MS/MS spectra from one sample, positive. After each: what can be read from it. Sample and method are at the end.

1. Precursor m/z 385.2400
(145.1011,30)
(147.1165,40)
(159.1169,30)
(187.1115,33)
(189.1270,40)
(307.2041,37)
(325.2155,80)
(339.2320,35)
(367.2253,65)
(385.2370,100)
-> By mass alone: 159.1169 C12H15+, 147.1165 C11H15+, 145.1011 C11H13+. No confident formula. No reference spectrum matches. Observed at 4.4 min.

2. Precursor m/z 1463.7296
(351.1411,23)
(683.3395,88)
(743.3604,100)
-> Tentative composition C76H112NaO26+. Much of the strong signal is not assigned to this ion. Observed at 3.7 min.

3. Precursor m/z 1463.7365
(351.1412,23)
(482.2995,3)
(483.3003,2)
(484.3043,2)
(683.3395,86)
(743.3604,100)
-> Tentative composition C76H112NaO26+. Much of the strong signal is not assigned to this ion. Observed at 3.7 min.

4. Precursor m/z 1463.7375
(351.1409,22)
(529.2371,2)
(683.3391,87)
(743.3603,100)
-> Tentative composition C76H112NaO26+. Much of the strong signal is not assigned to this ion. Observed at 3.7 min.

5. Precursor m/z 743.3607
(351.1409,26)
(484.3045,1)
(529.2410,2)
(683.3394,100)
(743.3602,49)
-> [M+Na]+ of C38H56O13; probably Cucurbitacin B 2-O-beta-D-glucoside, CC(=O)OC(C)(C)C=CC(=O)C(C)(O)C1C(O)CC2(C)C3CC=C4C(CC(OC5OC(CO)C(O)C(O)C5O)C(=O)C4(C)C)C3(C)C(=O)CC12C or a near isomer. Likely class: Steroids and steroid derivatives. Confidence 0.87. Observed at 3.7 min.
Peak formulas, by exact mass: 743.3602 C38H56NaO13+ (precursor); 683.3394 C36H52NaO11+ (C2H4O2 lost); 351.1409 C16H24NaO7+
Chance of each structure for C38H56O13 [M+Na]+: Cucurbitacin B 2-O-beta-D-glucoside, CC(=O)OC(C)(C)C=CC(=O)C(C)(O)C1C(O)CC2(C)C3CC=C4C(CC(OC5OC(CO)C(O)C(O)C5O)C(=O)C4(C)C)C3(C)C(=O)CC12C (0.49); CC(=O)OC(C)(C)C=CC(=O)C(C)(O)C1C(OC2OC(CO)C(O)C(O)C2O)CC2(C)C3CC=C4C(CC(O)C(=O)C4(C)C)C3(C)C(=O)CC12C (0.05); CC(=O)OC(C)(C)C=CC(=O)C(C)(O)C1C(O)CC2(C)C3CC=C4C(CC5OC6OC(CO)C(O)C(O)C6OC5(O)C4(C)C)C3(C)C(=O)CC12C (0.05); none of these (0.41)

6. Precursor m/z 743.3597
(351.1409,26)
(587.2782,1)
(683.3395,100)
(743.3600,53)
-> [M+Na]+ of C38H56O13; a weak lead is Cucurbitacin B 2-O-beta-D-glucoside, CC(=O)OC(C)(C)C=CC(=O)C(C)(O)C1C(O)CC2(C)C3CC=C4C(CC(OC5OC(CO)C(O)C(O)C5O)C(=O)C4(C)C)C3(C)C(=O)CC12C or something close to it. Likely class: Steroids and steroid derivatives. Confidence 0.67. Observed at 3.8 min.
Peak formulas, by exact mass: 743.3600 C38H56NaO13+ (precursor); 683.3395 C36H52NaO11+ (C2H4O2 lost); 351.1409 C16H24NaO7+
Chance of each structure for C38H56O13 [M+Na]+: Cucurbitacin B 2-O-beta-D-glucoside, CC(=O)OC(C)(C)C=CC(=O)C(C)(O)C1C(O)CC2(C)C3CC=C4C(CC(OC5OC(CO)C(O)C(O)C5O)C(=O)C4(C)C)C3(C)C(=O)CC12C (0.67); CC(=O)OC(C)(C)C=CC(=O)C(C)(O)C1C(O)CC2(C)C3CC=C4C(CC5OC6OC(CO)C(O)C(O)C6OC5(O)C4(C)C)C3(C)C(=O)CC12C (0.06); 25-Acetylbryoamarid, CC(=O)OC(C)(C)CCC(=O)C(C)(O)C1C(O)CC2(C)C3CC=C4C(C=C(OC5OC(CO)C(O)C(O)C5O)C(=O)C4(C)C)C3(C)C(=O)CC12C (0.05); none of these (0.22)

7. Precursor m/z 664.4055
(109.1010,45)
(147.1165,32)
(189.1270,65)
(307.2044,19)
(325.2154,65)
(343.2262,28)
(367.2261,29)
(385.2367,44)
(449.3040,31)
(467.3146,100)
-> Ion C36H58NO10+, likely [M+NH4]+ of C36H54O10; structure open. Likely class: Steroids and steroid derivatives. Confidence 0.90. Observed at 4.2 min.
Peak formulas, by exact mass: 467.3146 C30H43O4+; 385.2367 C24H33O4+; 367.2261 C24H31O3+; 343.2262 C22H31O3+; 325.2154 C22H29O2+; 307.2044 C22H27O+; 189.1270 C13H17O+; 147.1165 C11H15+; 109.1010 C8H13+
Chance of each structure for C36H54O10 [M+NH4]+: CC(C)=CC1CC(C)(O)C2C(CC3(C)C4CC=C5C(CC(OC6OC(CO)C(O)C(O)C6O)C(=O)C5(C)C)C4(C)C(=O)CC23C)O1 (in silico) (0.12); none of these (0.88)

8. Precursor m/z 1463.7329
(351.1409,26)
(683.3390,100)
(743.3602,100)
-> Tentative composition C76H112NaO26+. Much of the strong signal is not assigned to this ion. Observed at 3.7 min.

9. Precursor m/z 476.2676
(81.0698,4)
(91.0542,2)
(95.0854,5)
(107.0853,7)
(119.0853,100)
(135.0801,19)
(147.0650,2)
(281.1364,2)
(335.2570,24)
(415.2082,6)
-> Tentative formulas, best first: C23H42NO7S+ (91% of fragment height). Assuming C23H42NO7S+: peaks explained: 335.2570 C21H35O3+, 135.0801 C9H11O+, 119.0853 C9H11+, 107.0853 C8H11+, 95.0854 C7H11+. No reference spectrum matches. Observed at 4.8 min.

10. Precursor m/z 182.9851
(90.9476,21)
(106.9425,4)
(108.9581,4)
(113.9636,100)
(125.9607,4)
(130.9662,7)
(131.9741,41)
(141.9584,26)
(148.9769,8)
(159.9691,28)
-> Likely iron adduct ion: FeC5H7N2O2+. Confidence 0.91. Observed at 4.7 min.

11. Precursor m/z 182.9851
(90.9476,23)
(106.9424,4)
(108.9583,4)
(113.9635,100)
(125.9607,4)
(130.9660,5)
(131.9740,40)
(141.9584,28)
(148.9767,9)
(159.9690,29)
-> Likely inorganic or metal-containing ion. Confidence 0.80. Observed at 4.7 min.

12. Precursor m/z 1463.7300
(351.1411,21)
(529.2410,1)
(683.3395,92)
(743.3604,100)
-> Tentative composition C76H112NaO26+. Much of the strong signal is not assigned to this ion. Observed at 3.7 min.

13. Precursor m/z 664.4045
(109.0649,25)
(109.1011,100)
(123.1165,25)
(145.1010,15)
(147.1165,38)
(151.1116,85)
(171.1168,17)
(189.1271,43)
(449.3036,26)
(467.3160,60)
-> Ion C36H58NO10+, likely [M+NH4]+ of C36H54O10; structure open. Confidence 0.88. Observed at 3.6 min.
Peak formulas, by exact mass: 467.3160 C30H43O4+; 189.1271 C13H17O+; 171.1168 C13H15+; 151.1116 C10H15O+; 147.1165 C11H15+; 145.1010 C11H13+; 123.1165 C9H15+; 109.1011 C8H13+; 109.0649 C7H9O+

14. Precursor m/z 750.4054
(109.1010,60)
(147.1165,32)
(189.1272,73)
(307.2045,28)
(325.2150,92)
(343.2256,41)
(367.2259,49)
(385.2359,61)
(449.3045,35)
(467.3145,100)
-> Ion C39H60NO13+, likely [M+NH4]+ of C39H56O13; structure open. Confidence 0.78. Observed at 4.4 min.
Peak formulas, by exact mass: 467.3145 C30H43O4+; 449.3045 C30H41O3+; 385.2359 C24H33O4+; 367.2259 C24H31O3+; 343.2256 C22H31O3+; 325.2150 C22H29O2+; 307.2045 C22H27O+; 189.1272 C13H17O+; 147.1165 C11H15+; 109.1010 C8H13+
Chance of each structure for C39H56O13 [M+NH4]+: CC(C)=CC1CC(C)(O)C2C(CC3(C)C4CC=C5C(CC(OC6OC(COC(=O)CC(=O)O)C(O)C(O)C6O)C(=O)C5(C)C)C4(C)C(=O)CC23C)O1 (in silico) (0.17); none of these (0.83)

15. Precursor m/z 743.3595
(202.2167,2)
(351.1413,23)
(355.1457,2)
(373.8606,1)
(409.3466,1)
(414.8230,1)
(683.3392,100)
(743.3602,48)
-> [M+Na]+ of C38H56O13; probably Cucurbitacin B 2-O-beta-D-glucoside, CC(=O)OC(C)(C)C=CC(=O)C(C)(O)C1C(O)CC2(C)C3CC=C4C(CC(OC5OC(CO)C(O)C(O)C5O)C(=O)C4(C)C)C3(C)C(=O)CC12C or a near isomer. Likely class: Steroids and steroid derivatives. Confidence 0.79. Observed at 3.6 min.
Peak formulas, by exact mass: 743.3602 C38H56NaO13+ (precursor); 683.3392 C36H52NaO11+ (C2H4O2 lost); 351.1413 C16H24NaO7+
Chance of each structure for C38H56O13 [M+Na]+: Cucurbitacin B 2-O-beta-D-glucoside, CC(=O)OC(C)(C)C=CC(=O)C(C)(O)C1C(O)CC2(C)C3CC=C4C(CC(OC5OC(CO)C(O)C(O)C5O)C(=O)C4(C)C)C3(C)C(=O)CC12C (0.17); CC(=O)OC(C)(C)C=CC(=O)C(C)(O)C1C(OC2OC(CO)C(O)C(O)C2O)CC2(C)C3CC=C4C(CC(O)C(=O)C4(C)C)C3(C)C(=O)CC12C (0.03); none of these (0.80)

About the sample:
Source: Cucumis melo
Mass spectrometer: Q Exactive
Sample: treatment: Bacillus velezensis FZB42; time: 5 days; genotype: FZB42 fen mutant; material: root, start section
Data set: bacterized roots
